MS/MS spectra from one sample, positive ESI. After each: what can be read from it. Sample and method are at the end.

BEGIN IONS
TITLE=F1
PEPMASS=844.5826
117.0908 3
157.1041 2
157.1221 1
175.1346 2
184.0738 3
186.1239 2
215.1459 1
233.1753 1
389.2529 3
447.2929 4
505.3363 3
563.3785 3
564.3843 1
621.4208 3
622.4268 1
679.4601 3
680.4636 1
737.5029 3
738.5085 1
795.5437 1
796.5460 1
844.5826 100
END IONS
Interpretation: Best ion formula, uncertain: C47H84NNaO8P+. This ion alone may not settle the call. RT = 10.5 min

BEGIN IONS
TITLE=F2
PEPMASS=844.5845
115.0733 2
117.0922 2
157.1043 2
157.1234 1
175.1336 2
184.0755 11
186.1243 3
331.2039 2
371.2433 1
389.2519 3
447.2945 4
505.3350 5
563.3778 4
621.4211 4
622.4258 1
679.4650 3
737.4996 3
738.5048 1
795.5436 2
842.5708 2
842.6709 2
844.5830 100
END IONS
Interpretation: Best ion formula, uncertain: C49H83NO8P+. This scan alone may not settle the call. RT = 10.5 min

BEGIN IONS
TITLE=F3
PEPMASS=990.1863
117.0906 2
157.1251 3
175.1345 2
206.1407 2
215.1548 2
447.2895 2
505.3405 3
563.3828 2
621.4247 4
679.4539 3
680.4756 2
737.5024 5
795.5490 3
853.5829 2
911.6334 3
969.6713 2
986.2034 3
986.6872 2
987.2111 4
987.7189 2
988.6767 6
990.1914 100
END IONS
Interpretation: Unassigned. RT = 11.6 min

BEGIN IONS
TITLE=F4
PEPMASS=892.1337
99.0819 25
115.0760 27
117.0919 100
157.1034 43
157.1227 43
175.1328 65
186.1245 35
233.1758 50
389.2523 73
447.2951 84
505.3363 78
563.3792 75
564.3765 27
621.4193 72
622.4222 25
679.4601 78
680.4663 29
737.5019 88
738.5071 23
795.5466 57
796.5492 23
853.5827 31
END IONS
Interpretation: Small ions: 157.1227 C9H17O2+, 117.0919 C6H13O2+, 115.0760 C6H11O2+. RT = 10.9 min

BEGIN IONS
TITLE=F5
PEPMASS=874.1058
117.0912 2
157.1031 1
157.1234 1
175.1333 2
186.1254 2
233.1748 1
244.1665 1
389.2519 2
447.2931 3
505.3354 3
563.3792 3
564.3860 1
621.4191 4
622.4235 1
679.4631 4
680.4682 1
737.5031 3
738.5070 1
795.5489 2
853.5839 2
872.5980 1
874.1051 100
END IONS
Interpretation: Small ions: 157.1234 C9H17O2+, 117.0912 C6H13O2+. RT = 10.7 min

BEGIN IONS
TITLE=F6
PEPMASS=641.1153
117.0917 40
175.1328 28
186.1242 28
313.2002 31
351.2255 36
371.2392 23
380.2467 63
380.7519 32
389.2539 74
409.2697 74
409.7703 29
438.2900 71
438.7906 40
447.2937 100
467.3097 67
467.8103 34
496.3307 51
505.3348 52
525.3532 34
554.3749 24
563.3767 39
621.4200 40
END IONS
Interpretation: Small ions: 117.0917 C6H13O2+. RT = 11.4 min

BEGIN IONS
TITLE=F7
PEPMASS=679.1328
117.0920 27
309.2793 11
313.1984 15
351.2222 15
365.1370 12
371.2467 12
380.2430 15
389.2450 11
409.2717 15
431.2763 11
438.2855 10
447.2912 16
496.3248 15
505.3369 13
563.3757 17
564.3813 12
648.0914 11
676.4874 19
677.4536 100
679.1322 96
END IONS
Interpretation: Mass differences fit CH5N to 648.0914. Small ions: 117.0920 C6H13O2+. RT = 11.6 min

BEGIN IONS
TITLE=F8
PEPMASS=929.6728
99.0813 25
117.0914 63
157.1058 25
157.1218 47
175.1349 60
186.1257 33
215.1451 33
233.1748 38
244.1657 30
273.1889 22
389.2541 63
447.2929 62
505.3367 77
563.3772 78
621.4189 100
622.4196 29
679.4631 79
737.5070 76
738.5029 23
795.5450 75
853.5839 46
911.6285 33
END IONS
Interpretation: Small ions: 117.0914 C6H13O2+, 99.0813 C6H11O+. RT = 11.1 min

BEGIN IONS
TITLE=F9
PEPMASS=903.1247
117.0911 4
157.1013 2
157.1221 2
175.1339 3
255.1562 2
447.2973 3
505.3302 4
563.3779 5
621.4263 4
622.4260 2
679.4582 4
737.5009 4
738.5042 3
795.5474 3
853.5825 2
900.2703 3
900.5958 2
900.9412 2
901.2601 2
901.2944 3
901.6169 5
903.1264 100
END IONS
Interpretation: Small ions: 157.1013 C12H13+, 117.0911 C6H13O2+. RT = 10.8 min

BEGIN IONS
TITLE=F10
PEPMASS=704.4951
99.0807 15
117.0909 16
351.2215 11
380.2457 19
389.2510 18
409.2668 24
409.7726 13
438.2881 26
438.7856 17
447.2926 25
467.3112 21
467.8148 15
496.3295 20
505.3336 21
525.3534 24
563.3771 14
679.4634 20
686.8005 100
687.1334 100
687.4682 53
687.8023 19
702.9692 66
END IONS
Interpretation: Mass differences fit NH3 to 687.4682. Small ions: 99.0807 C6H11O+. RT = 12.1 min

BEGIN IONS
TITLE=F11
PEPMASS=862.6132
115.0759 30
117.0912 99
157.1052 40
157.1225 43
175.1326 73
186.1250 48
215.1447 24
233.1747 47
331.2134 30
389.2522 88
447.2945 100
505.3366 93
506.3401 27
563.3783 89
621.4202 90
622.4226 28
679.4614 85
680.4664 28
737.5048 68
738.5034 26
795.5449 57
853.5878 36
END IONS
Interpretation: Small ions: 157.1225 C9H17O2+, 117.0912 C6H13O2+, 115.0759 C6H11O2+. RT = 10.8 min

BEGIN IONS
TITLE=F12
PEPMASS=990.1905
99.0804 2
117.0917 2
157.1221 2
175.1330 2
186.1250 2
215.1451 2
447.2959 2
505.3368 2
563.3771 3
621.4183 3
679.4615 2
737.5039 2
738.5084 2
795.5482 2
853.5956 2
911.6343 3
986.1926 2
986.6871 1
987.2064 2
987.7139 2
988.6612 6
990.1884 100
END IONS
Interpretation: Small ions: 117.0917 C6H13O2+. RT = 11.7 min

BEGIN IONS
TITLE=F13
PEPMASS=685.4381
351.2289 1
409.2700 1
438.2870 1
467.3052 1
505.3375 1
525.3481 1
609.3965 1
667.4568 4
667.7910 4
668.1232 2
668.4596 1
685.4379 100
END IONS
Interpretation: Composition C42H63NaO4P+; not identified further. This ion alone may not settle the call. RT = 11.8 min

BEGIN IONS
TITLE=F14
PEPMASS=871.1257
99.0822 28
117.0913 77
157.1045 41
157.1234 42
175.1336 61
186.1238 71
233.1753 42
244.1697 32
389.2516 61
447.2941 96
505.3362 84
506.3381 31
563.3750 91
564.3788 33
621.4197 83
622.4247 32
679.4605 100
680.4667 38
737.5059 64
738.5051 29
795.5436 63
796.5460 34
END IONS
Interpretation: Small ions: 157.1234 C9H17O2+, 117.0913 C6H13O2+. RT = 10.8 min

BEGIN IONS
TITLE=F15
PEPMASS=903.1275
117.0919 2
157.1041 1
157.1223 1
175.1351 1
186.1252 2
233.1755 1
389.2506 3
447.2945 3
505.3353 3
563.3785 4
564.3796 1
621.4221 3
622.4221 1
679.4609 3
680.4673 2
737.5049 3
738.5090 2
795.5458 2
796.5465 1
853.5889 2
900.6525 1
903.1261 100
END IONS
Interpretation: Small ions: 117.0919 C6H13O2+. RT = 10.9 min

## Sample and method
Source given for the study: food metagenome
Mass spectrometer: maXis
Material: food
Extract: ethanol-water
Method: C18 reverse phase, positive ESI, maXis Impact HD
Study: GFOP - Food - Plate1-26;28
